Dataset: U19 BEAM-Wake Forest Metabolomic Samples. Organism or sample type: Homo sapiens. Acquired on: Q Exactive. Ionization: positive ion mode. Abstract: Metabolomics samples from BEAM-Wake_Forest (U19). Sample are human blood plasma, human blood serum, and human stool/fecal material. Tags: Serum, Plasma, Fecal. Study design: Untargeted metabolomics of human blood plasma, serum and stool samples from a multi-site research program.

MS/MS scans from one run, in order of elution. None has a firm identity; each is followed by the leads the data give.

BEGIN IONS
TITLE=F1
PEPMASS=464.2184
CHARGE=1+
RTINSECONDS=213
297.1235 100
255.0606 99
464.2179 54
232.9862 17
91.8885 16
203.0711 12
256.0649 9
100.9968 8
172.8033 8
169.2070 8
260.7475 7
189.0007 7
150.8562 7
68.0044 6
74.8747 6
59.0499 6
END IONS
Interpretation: Tentative composition C26H30N3O5+. This scan alone may not settle the call.

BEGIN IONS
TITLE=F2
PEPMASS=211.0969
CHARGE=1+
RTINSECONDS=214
165.0912 100 C10H13O2+
151.0756 93 C9H11O2+
193.0865 82 C11H13O3+
166.0945 12
194.0898 10
152.0789 9
211.0969 5 C11H15O4+ precursor
105.0701 4 C8H9+
135.0808 3
END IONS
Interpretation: [M+H]+ of C11H14O4; a weak lead is 3-(3,5-dimethoxyphenyl)propanoic acid, COc1cc(CCC(=O)O)cc(OC)c1 or something close to it.
Chance of each structure for C11H14O4 [M+H]+: 3-(3,5-dimethoxyphenyl)propanoic acid, COc1cc(CCC(=O)O)cc(OC)c1, p=38%; not listed, p=62%

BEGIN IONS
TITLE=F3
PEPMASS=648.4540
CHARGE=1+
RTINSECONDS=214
89.0598 100 C4H9O2+
59.0496 46 C3H7O+
133.0863 37 C6H13O3+
103.0755 29 C5H11O2+
147.1019 25 C7H15O3+
101.0599 15 C5H9O2+
87.0441 9 C4H7O2+
117.0549 6 C5H9O3+
131.0707 5 C6H11O3+
191.1284 5 C9H19O4+
205.1439 5 C10H21O4+
299.1397 4
161.1173 4
86.0965 4
120.0813 3
177.1126 3
END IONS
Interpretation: Ion C30H66NO13+, likely [M+NH4]+ of C30H62O13; structure open.
